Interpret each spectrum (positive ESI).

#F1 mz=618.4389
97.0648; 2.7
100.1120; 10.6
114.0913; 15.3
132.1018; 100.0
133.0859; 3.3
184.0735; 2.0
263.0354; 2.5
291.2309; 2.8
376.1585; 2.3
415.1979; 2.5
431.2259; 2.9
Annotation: Low-mass fragments fit 132.1018 C6H14NO2+, 114.0913 C6H12NO+, 100.1120 C6H14N+. No confident formula. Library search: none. Eluted at 759 s.

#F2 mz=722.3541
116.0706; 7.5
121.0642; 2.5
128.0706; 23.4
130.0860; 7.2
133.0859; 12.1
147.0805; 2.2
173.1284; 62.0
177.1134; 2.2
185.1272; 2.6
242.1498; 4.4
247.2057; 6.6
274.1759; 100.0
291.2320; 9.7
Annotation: Low-mass fragments fit 173.1284 C8H17N2O2+, 133.0859 C6H13O3+, 128.0706 C6H10NO2+, 116.0706 C5H10NO2+. No confident formula. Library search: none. Eluted at 815 s.

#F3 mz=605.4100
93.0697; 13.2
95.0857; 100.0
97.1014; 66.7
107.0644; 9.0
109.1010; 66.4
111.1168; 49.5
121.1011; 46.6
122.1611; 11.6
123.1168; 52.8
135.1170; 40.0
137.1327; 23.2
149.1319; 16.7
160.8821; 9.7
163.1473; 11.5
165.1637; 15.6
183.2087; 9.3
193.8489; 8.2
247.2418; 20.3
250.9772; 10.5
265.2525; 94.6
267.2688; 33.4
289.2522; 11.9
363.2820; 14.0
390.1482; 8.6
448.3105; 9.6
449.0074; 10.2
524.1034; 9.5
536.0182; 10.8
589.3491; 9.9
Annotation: Low-mass fragments fit 165.1637 C12H21+, 149.1319 C11H17+, 137.1327 C10H17+, 135.1170 C10H15+, 123.1168 C9H15+, 121.1011 C9H13+, 111.1168 C8H15+, 109.1010 C8H13+, 97.1014 C7H13+, 95.0857 C7H11+, 93.0697 C7H9+. Formula candidates: C40H58ClO2+ (88% of fragment height). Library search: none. Eluted at 772 s.

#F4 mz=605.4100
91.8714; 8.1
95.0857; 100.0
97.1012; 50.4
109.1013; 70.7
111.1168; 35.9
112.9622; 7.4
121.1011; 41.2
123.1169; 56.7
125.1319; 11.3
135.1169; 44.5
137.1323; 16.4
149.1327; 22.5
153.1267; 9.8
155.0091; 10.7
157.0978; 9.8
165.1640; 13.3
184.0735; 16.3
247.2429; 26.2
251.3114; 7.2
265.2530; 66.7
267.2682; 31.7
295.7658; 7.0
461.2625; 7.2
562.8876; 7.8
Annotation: Low-mass fragments fit 165.1640 C12H21+, 149.1327 C11H17+, 137.1323 C10H17+, 135.1169 C10H15+, 125.1319 C9H17+, 123.1169 C9H15+, 121.1011 C9H13+, 111.1168 C8H15+, 109.1013 C8H13+, 97.1012 C7H13+, 95.0857 C7H11+. No confident formula. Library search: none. Eluted at 850 s.

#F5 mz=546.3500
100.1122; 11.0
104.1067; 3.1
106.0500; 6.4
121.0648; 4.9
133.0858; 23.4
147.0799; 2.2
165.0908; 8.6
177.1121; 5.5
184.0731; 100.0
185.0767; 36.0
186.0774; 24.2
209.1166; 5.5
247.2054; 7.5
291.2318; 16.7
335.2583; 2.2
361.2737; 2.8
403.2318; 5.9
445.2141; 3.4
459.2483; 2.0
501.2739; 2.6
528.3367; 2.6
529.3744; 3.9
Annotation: Low-mass fragments fit 133.0858 C6H13O3+, 106.0500 C3H8NO3+, 100.1122 C6H14N+. No confident formula. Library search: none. Eluted at 872 s.

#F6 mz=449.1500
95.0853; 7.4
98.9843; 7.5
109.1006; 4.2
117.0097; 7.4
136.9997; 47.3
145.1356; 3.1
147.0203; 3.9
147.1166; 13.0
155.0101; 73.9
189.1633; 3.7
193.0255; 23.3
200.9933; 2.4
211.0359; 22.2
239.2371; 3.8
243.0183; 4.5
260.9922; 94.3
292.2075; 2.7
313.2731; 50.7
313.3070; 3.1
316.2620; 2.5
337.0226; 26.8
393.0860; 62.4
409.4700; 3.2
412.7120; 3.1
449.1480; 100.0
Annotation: Low-mass fragments fit 147.1166 C11H15+, 95.0853 C7H11+. No confident formula. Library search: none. Eluted at 732 s.

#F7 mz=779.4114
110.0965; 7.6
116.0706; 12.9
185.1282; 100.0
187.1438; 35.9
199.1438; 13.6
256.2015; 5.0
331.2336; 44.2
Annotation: Low-mass fragments fit 116.0706 C5H10NO2+, 110.0965 C7H12N+. No confident formula. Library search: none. Eluted at 705 s.

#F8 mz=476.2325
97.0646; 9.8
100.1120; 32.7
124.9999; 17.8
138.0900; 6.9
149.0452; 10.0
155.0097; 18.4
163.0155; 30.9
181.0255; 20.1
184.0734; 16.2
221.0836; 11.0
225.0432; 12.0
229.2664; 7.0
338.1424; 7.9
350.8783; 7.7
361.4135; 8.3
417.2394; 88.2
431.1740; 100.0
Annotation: Low-mass fragments fit 100.1120 C6H14N+, 97.0646 C6H9O+. No confident formula. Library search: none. Eluted at 891 s.

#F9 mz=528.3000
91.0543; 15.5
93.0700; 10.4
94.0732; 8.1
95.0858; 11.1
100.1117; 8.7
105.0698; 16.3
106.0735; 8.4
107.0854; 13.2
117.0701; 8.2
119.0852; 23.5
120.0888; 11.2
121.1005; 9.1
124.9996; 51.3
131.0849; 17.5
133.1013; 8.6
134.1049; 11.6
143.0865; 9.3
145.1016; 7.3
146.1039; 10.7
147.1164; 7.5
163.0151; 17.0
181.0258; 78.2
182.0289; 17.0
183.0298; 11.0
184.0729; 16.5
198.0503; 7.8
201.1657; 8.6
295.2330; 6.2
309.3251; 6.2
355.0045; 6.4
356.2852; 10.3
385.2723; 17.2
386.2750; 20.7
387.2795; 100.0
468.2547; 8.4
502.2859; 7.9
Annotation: Low-mass fragments fit 147.1164 C11H15+, 145.1016 C11H13+, 133.1013 C10H13+, 131.0849 C10H11+, 119.0852 C9H11+, 117.0701 C9H9+, 107.0854 C8H11+, 105.0698 C8H9+, 100.1117 C6H14N+, 95.0858 C7H11+, 93.0700 C7H9+, 91.0543 C7H7+. No confident formula. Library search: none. Eluted at 901 s.

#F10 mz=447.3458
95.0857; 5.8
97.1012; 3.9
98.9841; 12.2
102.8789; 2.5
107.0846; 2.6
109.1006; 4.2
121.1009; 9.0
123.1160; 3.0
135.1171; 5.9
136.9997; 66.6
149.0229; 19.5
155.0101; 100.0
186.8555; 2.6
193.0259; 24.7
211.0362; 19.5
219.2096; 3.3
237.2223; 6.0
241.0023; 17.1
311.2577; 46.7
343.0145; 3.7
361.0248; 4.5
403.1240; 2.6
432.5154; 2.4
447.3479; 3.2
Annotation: Ion formula probably C28H47O4+. A better scan would help confirm this. Much of the strong signal is not assigned to this ion. Eluted at 673 s.

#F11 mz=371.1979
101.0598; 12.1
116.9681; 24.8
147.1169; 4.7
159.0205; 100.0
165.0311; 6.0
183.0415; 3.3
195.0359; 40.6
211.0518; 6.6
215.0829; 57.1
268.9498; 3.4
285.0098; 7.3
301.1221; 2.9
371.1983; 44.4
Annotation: Likely metal adduct ion. (p = 0.51). Eluted at 860 s.

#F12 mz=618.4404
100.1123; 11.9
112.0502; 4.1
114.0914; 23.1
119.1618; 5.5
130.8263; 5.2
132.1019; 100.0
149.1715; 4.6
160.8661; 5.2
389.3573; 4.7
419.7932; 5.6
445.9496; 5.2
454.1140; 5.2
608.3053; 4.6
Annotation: Low-mass fragments fit 132.1019 C6H14NO2+, 114.0914 C6H12NO+, 100.1123 C6H14N+. No confident formula. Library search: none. Eluted at 683 s.

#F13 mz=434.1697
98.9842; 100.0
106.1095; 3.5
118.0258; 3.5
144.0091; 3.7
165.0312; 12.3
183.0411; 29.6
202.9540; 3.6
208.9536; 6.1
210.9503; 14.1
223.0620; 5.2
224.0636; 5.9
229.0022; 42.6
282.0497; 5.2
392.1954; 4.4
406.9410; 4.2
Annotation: Likely siloxane background ion. A better scan would help confirm this. (p = 0.93). Eluted at 865 s.

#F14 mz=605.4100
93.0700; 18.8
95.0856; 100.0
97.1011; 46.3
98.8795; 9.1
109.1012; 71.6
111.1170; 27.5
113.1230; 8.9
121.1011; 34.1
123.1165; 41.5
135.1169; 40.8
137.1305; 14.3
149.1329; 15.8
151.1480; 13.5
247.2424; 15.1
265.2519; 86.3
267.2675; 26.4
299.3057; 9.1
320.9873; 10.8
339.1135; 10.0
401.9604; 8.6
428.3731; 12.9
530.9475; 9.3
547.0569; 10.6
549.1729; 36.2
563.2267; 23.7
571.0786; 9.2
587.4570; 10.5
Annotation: Low-mass fragments fit 151.1480 C11H19+, 149.1329 C11H17+, 135.1169 C10H15+, 123.1165 C9H15+, 121.1011 C9H13+, 111.1170 C8H15+, 109.1012 C8H13+, 97.1011 C7H13+, 95.0856 C7H11+, 93.0700 C7H9+. No confident formula. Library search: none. Eluted at 642 s.

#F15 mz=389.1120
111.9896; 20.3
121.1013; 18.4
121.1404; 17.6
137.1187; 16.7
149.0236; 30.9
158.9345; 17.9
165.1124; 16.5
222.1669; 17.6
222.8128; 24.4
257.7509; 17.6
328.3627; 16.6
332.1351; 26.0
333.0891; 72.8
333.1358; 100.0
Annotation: Low-mass fragments fit 165.1124 C7H17O4+, 121.1013 C9H13+. No confident formula. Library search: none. Eluted at 866 s.

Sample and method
Organism: Mus musculus
Instrument: LTQ Orbitrap Velos
Study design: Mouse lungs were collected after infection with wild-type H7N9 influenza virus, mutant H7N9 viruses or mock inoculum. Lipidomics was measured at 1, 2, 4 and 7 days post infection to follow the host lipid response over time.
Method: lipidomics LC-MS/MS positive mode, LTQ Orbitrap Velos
Time: 2 days
Material: lung
Data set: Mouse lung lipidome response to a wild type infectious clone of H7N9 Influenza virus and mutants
